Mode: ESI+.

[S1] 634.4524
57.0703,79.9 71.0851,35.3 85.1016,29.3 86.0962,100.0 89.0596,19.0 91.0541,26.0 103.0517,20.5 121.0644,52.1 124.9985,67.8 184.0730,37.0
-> Small ions: 91.0541 C7H7+, 89.0596 C4H9O2+, 86.0962 C5H12N+, 85.1016 C6H13+, 71.0851 C5H11+, 57.0703 C4H9+. It comes off at 4.5 min.

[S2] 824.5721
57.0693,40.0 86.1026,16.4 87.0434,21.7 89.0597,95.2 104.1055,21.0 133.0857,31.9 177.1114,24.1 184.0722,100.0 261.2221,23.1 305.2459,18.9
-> Small ions: 89.0597 C4H9O2+, 87.0434 C4H7O2+, 57.0693 C4H9+. It comes off at 4.5 min.

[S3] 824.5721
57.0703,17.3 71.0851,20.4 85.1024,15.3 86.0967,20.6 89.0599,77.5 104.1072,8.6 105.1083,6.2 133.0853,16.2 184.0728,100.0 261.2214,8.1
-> Small ions: 104.1072 C5H14NO+, 89.0599 C4H9O2+, 86.0967 C5H12N+, 71.0851 C5H11+, 57.0703 C4H9+. It comes off at 4.6 min.

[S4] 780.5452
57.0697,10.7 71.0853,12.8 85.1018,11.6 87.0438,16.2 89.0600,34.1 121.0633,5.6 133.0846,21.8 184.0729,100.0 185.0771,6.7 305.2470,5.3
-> Small ions: 89.0600 C4H9O2+, 87.0438 C4H7O2+, 85.1018 C6H13+, 71.0853 C5H11+, 57.0697 C4H9+. It comes off at 4.6 min.

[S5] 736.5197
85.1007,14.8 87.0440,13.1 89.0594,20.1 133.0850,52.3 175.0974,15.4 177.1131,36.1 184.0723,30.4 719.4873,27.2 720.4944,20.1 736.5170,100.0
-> Small ions: 89.0594 C4H9O2+, 87.0440 C4H7O2+, 85.1007 C6H13+. It comes off at 4.6 min.

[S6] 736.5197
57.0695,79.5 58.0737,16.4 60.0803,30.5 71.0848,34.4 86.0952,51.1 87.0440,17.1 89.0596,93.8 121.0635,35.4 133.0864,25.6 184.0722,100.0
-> Small ions: 133.0864 C6H13O3+, 89.0596 C4H9O2+, 87.0440 C4H7O2+, 71.0848 C5H11+, 60.0803 C3H10N+, 57.0695 C4H9+. It comes off at 4.6 min.

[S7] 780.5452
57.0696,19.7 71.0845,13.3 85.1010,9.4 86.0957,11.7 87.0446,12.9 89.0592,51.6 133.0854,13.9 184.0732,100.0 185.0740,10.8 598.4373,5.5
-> Small ions: 89.0592 C4H9O2+, 87.0446 C4H7O2+, 86.0957 C5H12N+, 85.1010 C6H13+, 57.0696 C4H9+. It comes off at 4.6 min.

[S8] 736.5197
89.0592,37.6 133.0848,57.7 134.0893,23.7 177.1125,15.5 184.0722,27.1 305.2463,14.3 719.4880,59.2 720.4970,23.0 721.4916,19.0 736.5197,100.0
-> Small ions: 89.0592 C4H9O2+. It comes off at 4.6 min.

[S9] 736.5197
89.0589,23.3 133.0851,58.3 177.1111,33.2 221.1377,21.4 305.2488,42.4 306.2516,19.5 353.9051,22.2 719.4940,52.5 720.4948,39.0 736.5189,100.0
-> Neutral losses: NH3 to 719.4940. Small ions: 89.0589 C4H9O2+. It comes off at 4.6 min.

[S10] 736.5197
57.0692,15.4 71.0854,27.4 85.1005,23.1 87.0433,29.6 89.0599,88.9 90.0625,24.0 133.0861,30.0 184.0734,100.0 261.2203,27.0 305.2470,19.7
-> Small ions: 133.0861 C6H13O3+, 89.0599 C4H9O2+, 87.0433 C4H7O2+, 85.1005 C6H13+, 71.0854 C5H11+, 57.0692 C4H9+. It comes off at 4.6 min.

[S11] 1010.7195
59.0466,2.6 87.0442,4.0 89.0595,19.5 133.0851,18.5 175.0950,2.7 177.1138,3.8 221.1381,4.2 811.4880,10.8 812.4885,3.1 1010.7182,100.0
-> Small ions: 89.0595 C4H9O2+, 87.0442 C4H7O2+. It comes off at 4.7 min.

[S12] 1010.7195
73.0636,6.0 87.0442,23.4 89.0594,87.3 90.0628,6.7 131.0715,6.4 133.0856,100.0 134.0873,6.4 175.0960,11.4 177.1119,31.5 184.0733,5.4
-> Ion formula probably C49H104NO19+. Confidence 0.68. It comes off at 4.7 min.
Possible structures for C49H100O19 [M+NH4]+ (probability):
- CCCCCCCCCCCCCOCCOCCOCCOCCOCCOCCOCCOCCOCCOCCOCCOCCOCCOCCOCCOCCOCCOCCO (0.38)
- CC(C)CCCCCCCCCCOCCOCCOCCOCCOCCOCCOCCOCCOCCOCCOCCOCCOCCOCCOCCOCCOCCOCCO (0.11)
- something else (0.51)
Peak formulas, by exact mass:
- 87.0442: C4H7O2+
- 89.0594: C4H9O2+
- 133.0856: C6H13O3+
- 175.0960: C8H15O4+
- 177.1119: C8H17O4+

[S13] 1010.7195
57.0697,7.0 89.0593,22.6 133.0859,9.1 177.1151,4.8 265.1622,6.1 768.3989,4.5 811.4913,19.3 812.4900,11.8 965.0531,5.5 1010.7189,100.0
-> Small ions: 133.0859 C6H13O3+, 89.0593 C4H9O2+, 57.0697 C4H9+. It comes off at 4.8 min.

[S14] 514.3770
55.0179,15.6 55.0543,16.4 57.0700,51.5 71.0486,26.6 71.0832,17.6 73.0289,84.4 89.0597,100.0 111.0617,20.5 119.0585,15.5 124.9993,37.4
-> Small ions: 89.0597 C4H9O2+, 73.0289 C3H5O2+, 57.0700 C4H9+, 55.0543 C4H7+, 55.0179 C3H3O+. It comes off at 4.8 min.

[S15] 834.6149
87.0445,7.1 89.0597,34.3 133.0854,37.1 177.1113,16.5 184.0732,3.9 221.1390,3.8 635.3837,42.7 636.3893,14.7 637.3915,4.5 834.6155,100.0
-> Likely formula C41H84O15 ([M+NH4]+, ion C41H88NO15+). Likely class: Organooxygen compounds. This scan alone may not settle the call. Confidence 0.77. It comes off at 4.9 min.
Possible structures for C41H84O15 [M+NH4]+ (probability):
- CCCCCCCCCCCCCOCCOCCOCCOCCOCCOCCOCCOCCOCCOCCOCCOCCOCCOCCO (0.22)
- CC(C)CCCCCCCCCCOCCOCCOCCOCCOCCOCCOCCOCCOCCOCCOCCOCCOCCOCCO (0.05)
- something else (0.73)
Peak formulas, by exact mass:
- 87.0445: C4H7O2+
- 89.0597: C4H9O2+
- 133.0854: C6H13O3+
- 177.1113: C8H17O4+
- 221.1390: C10H21O5+
- 635.3837: C28H59O15+
- 834.6155: C41H88NO15+ (precursor)

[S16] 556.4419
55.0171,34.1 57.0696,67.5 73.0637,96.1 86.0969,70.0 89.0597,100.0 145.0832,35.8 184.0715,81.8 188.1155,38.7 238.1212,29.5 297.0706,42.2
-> Small ions: 89.0597 C4H9O2+, 86.0969 C5H12N+, 57.0696 C4H9+, 55.0171 C3H3O+. It comes off at 5.0 min.

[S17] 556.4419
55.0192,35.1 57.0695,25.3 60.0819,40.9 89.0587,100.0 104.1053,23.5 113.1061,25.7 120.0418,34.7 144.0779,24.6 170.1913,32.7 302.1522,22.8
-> Ion formula probably C28H62NO9+. It comes off at 5.0 min.

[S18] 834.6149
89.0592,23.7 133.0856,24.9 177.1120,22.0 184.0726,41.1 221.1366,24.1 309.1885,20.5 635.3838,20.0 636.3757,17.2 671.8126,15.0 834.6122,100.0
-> Small ions: 89.0592 C4H9O2+. It comes off at 5.0 min.

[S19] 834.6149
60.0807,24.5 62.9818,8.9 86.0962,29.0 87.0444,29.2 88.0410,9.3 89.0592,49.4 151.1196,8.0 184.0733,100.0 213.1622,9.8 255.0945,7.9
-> Small ions: 89.0592 C4H9O2+, 87.0444 C4H7O2+, 86.0962 C5H12N+, 60.0807 C3H10N+. It comes off at 5.0 min.

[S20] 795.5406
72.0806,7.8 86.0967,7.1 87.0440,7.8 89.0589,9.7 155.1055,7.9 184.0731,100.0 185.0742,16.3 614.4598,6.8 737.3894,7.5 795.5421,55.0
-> Small ions: 89.0589 C4H9O2+, 87.0440 C4H7O2+, 86.0967 C5H12N+, 72.0806 C4H10N+. It comes off at 5.0 min.

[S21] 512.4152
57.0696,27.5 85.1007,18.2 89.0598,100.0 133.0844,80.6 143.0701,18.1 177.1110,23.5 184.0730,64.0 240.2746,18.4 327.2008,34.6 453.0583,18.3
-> Small ions: 89.0598 C4H9O2+, 85.1007 C6H13+, 57.0696 C4H9+. It comes off at 5.0 min.

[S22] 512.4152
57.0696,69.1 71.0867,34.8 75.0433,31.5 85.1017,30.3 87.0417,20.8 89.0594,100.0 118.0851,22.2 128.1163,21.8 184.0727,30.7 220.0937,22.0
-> Small ions: 89.0594 C4H9O2+, 85.1017 C6H13+, 75.0433 C3H7O2+, 57.0696 C4H9+. It comes off at 5.0 min.

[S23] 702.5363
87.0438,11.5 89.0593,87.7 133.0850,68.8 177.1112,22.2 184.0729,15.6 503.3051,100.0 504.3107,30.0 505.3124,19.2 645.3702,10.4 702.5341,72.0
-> Ion formula probably C35H76NO12+. Confidence 0.63. It comes off at 5.0 min.
Possible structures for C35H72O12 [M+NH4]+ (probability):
- CCCCCCCCCCCCCOCCOCCOCCOCCOCCOCCOCCOCCOCCOCCOCCO (0.26)
- CCCCCCCCCCCC(C)OCCOCCOCCOCCOCCOCCOCCOCCOCCOCCOCCO (in silico) (0.04)
- something else (0.70)
Peak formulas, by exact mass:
- 87.0438: C4H7O2+
- 89.0593: C4H9O2+
- 133.0850: C6H13O3+
- 177.1112: C8H17O4+
- 503.3051: C22H47O12+
- 702.5341: C35H76NO12+ (precursor)

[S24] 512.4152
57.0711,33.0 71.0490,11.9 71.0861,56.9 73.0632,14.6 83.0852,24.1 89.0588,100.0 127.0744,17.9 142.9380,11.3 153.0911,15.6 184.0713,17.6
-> Likely formula C26H54O8 ([M+NH4]+, ion C26H58NO8+). Confidence 0.74. It comes off at 5.0 min.
Possible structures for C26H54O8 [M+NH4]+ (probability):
- Dodecylheptaglycol, CCCCCCCCCCCCOCCOCCOCCOCCOCCOCCOCCO (0.38)
- something else (0.62)
Peak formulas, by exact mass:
- 71.0490: C4H7O+
- 71.0861: C5H11+
- 83.0852: C6H11+
- 89.0588: C4H9O2+
- 127.0744: C7H11O2+
- 153.0911: C9H13O2+

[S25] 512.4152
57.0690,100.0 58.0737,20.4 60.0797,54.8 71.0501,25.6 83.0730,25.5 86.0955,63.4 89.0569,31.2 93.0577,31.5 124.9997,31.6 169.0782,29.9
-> Ion formula probably C26H58NO8+. Confidence 0.57. It comes off at 5.0 min.
Peak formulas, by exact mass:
- 57.0690: C4H9+
- 71.0501: C4H7O+

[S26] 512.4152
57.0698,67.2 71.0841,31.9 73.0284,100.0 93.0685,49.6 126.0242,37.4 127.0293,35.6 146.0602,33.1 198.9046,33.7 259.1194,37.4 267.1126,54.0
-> Small ions: 73.0284 C3H5O2+, 57.0698 C4H9+. It comes off at 5.1 min.

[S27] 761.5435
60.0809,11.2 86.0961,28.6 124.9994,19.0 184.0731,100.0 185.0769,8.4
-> Ion formula probably C40H78N2O9P+. This scan alone may not settle the call. Confidence 0.70. It comes off at 5.1 min.
Peak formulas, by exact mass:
- 60.0809: C3H10N+
- 86.0961: C5H12N+
- 124.9994: C2H6O4P+

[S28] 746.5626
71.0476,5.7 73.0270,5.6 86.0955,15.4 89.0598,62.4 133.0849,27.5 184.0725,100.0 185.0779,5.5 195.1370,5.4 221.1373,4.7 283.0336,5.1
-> Small ions: 89.0598 C4H9O2+, 86.0955 C5H12N+. It comes off at 5.1 min.

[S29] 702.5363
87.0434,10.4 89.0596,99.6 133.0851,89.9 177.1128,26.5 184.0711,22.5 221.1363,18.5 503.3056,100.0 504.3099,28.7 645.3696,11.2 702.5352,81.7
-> Likely formula C35H72O12 ([M+NH4]+, ion C35H76NO12+). Likely class: Organooxygen compounds. Confidence 0.82. It comes off at 5.1 min.
Possible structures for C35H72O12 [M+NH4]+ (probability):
- CCCCCCCCCCCCCOCCOCCOCCOCCOCCOCCOCCOCCOCCOCCOCCO (0.46)
- CC(C)CCCCCCCCCCOCCOCCOCCOCCOCCOCCOCCOCCOCCOCCOCCO (0.04)
- something else (0.50)
Peak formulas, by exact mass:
- 87.0434: C4H7O2+
- 89.0596: C4H9O2+
- 133.0851: C6H13O3+
- 177.1128: C8H17O4+
- 503.3056: C22H47O12+
- 702.5352: C35H76NO12+ (precursor)

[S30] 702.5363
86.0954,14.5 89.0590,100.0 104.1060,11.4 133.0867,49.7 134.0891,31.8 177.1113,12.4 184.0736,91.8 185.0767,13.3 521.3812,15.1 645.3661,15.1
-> Small ions: 133.0867 C6H13O3+, 89.0590 C4H9O2+. It comes off at 5.2 min.

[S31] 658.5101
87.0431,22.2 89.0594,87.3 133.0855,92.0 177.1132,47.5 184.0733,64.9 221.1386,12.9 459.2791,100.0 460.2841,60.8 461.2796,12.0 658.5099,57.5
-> Small ions: 89.0594 C4H9O2+, 87.0431 C4H7O2+. It comes off at 5.2 min.

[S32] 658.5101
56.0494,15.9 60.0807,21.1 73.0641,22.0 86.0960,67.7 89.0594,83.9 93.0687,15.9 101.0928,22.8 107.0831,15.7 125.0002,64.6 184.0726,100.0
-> Small ions: 89.0594 C4H9O2+, 86.0960 C5H12N+, 60.0807 C3H10N+, 56.0494 C3H6N+. It comes off at 5.2 min.

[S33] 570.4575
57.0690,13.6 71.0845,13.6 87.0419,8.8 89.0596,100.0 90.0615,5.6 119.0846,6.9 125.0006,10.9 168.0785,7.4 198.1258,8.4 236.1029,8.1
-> Ion formula probably C29H64NO9+. This scan alone may not settle the call. Confidence 0.69. It comes off at 5.2 min.
Peak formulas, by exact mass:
- 57.0690: C4H9+
- 89.0596: C4H9O2+
- 119.0846: C9H11+

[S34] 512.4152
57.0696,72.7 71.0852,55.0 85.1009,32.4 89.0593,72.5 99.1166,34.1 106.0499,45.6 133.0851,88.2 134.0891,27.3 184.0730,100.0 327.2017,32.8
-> Small ions: 106.0499 C3H8NO3+, 99.1166 C7H15+, 89.0593 C4H9O2+, 85.1009 C6H13+, 71.0852 C5H11+, 57.0696 C4H9+. It comes off at 5.3 min.

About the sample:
Sample origin: Tunicata
MS platform: 6545 Q-TOF LC/MS
Preparation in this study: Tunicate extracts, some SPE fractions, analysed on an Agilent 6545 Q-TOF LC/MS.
Method: Agilent 6545 Q-TOF LC/MS
Material: tunicate
Project: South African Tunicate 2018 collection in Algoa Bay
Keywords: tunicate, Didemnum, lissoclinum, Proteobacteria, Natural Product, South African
